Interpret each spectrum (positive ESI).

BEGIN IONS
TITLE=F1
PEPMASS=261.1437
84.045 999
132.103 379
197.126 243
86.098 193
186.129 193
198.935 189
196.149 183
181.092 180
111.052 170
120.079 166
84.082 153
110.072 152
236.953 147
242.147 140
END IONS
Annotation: Best ion formula, uncertain: C11H21N2O5+. A better scan would help confirm this. Elutes at 44 s.

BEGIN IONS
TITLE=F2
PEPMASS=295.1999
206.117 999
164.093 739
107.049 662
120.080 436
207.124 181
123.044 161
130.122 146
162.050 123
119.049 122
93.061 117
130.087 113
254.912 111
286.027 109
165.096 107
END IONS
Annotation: C16H27N2O3+; most likely C16H26N2O3 as [M+H]+. No structure assigned. A better scan would help confirm this. Elutes at 57 s.
Annotated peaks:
207.124: C12H17NO2+•
206.117: C12H16NO2+ (loss of C4H11NO)
164.093: C9H12N2O+•
130.122: C7H16NO+
130.087: C6H12NO2+
123.044: C7H7O2+
120.080: C8H10N+
119.049: C8H7O+
107.049: C7H7O+

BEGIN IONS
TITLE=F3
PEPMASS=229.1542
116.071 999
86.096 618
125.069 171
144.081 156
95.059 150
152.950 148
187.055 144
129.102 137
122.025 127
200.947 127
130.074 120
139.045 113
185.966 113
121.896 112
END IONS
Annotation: C11H21N2O3+; most likely C11H20N2O3 as [M+H]+. No structure assigned. Class: Carboxylic acids and derivatives. Elutes at 50 s.
Annotated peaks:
144.081: C10H10N+ (loss of CH11NO3)
129.102: C6H13N2O+
116.071: C5H10NO2+
86.096: C5H12N+

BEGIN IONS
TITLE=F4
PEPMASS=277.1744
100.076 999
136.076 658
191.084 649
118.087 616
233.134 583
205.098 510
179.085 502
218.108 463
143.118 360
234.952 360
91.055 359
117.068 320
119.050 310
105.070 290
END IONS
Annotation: Low-mass fragments fit 105.070 C8H9+. No formula scored well. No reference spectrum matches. Elutes at 47 s.

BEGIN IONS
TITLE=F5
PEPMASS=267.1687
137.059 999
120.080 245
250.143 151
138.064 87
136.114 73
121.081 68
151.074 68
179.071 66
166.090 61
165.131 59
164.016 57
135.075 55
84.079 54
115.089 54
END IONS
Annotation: Best ion formula, uncertain: C14H23N2O3+. Elutes at 58 s.
Annotated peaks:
250.143: C14H20NO3+ (loss of NH3)
179.071: C10H11O3+ (loss of C4H12N2)
151.074: C9H11O2+
137.059: C8H9O2+
135.075: C4H11N2O3+
120.080: C8H10N+

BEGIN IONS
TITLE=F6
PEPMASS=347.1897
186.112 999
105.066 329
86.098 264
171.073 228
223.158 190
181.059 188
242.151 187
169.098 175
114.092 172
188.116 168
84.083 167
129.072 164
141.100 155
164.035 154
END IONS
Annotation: Low-mass fragments fit 114.092 C6H12NO+. No formula scored well. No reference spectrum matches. Elutes at 42 s.

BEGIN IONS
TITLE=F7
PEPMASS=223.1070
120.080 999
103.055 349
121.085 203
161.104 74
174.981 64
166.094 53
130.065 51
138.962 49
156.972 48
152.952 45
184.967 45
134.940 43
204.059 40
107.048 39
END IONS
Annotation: C11H15N2O3+; most likely C11H14N2O3 as [M+H]+. No structure assigned. Class: Carboxylic acids and derivatives. Elutes at 52 s.
Annotated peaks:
130.065: C9H8N+ (loss of C2H7NO3)
120.080: C8H10N+
103.055: C8H7+

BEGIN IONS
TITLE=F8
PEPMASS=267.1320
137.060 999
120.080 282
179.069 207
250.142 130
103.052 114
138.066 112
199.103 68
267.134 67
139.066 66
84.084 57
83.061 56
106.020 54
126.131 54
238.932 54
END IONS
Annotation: Best ion formula, uncertain: C13H19N2O4+. The call may need more than this one scan. Elutes at 57 s.
Annotated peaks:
267.134: precursor
137.060: C8H9O2+
120.080: C8H10N+
83.061: C4H7N2+

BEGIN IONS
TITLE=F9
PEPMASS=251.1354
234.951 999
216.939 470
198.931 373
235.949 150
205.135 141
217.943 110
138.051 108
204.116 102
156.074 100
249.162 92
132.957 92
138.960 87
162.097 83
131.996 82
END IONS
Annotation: Best ion formula, uncertain: C11H20N2NaO3+. Another ion of the same compound would help confirm this. Some main peaks are unassigned, so the spectrum may be mixed. Elutes at 62 s.

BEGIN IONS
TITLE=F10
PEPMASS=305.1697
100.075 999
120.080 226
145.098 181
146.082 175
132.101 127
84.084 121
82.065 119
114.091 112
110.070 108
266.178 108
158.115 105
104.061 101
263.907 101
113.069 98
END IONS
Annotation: C13H25N2O6+; most likely C13H24N2O6 as [M+H]+. No structure assigned. A better scan would help confirm this. Elutes at 64 s.
Annotated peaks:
146.082: C6H12NO3+
145.098: C6H13N2O2+
132.101: C6H14NO2+
120.080: C8H10N+
114.091: C6H12NO+
100.075: C5H10NO+
82.065: C5H8N+

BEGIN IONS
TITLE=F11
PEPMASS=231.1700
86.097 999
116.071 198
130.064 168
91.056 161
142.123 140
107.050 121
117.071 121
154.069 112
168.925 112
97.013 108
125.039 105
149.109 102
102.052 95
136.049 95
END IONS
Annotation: Best ion formula, uncertain: C11H23N2O3+. Class: Carboxylic acids and derivatives. Elutes at 43 s.
Annotated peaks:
142.123: C8H16NO+ (loss of C3H7NO2)
117.071: C9H9+
116.071: C5H10NO2+
107.050: C7H7O+
86.097: C5H12N+

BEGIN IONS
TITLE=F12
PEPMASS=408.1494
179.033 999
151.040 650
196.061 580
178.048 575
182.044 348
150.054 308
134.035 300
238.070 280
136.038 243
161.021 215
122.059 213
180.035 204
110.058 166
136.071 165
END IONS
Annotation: C16H26NO11+; most likely C16H25NO11 as [M+H]+. No structure assigned. Elutes at 60 s.
Annotated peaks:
196.061: C9H10NO4+
182.044: C8H8NO4+
179.033: C9H7O4+
178.048: C9H8NO3+
151.040: C8H7O3+
150.054: C8H8NO2+
136.038: C7H6NO2+
134.035: C8H6O2+•
122.059: C7H8NO+
Chance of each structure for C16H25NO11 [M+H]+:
COC1(C(=O)O)CC(O)C(NC(C)=O)C(C(OC(C)=O)C(O)COC(C)=O)O1 (in silico): 7%
COC1(C(=O)O)CC(OC(C)=O)C(NC(C)=O)C(C(O)C(O)COC(C)=O)O1: 3%
none of these: 90%

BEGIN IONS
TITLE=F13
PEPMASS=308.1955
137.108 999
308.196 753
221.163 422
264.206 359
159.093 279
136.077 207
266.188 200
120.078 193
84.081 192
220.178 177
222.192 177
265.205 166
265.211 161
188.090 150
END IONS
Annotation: C16H26N3O3+; most likely C16H25N3O3 as [M+H]+. No structure assigned. A better scan would help confirm this. Elutes at 44 s.
Annotated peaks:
308.196: precursor
264.206: C15H26N3O+ (loss of CO2)
221.163: C13H21N2O+ (loss of C3H5NO2)
137.108: C8H13N2+
84.081: C5H10N+

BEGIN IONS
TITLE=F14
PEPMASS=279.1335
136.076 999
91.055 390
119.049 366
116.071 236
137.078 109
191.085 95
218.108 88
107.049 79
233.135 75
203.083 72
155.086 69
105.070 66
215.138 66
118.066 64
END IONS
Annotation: [M+H]+ of C14H18N2O4; probably tyrosyl-proline, NC(Cc1ccc(O)cc1)C(=O)N1CCCC1C(=O)O or a near isomer. Class: Carboxylic acids and derivatives. Elutes at 39 s.
Annotated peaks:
155.086: C12H11+
136.076: C8H10NO+
119.049: C8H7O+
116.071: C5H10NO2+
107.049: C7H7O+
105.070: C8H9+
91.055: C7H7+
Chance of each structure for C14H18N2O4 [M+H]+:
tyrosyl-proline, NC(Cc1ccc(O)cc1)C(=O)N1CCCC1C(=O)O: 89%
none of these: 11%

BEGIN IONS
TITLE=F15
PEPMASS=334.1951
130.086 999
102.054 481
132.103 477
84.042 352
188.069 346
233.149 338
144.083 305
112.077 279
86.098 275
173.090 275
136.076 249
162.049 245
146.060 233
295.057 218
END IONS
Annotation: Low-mass fragments fit 132.103 C6H14NO2+, 102.054 C4H8NO2+. No formula scored well. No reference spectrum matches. Elutes at 65 s.

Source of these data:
Source: Mus musculus
MS platform: maXis
Time: day of treatment: d3
Method: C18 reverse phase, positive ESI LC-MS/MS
Treatment: 2FL in drinking water
Treatment stage: Treatment
Material: feces
Accession: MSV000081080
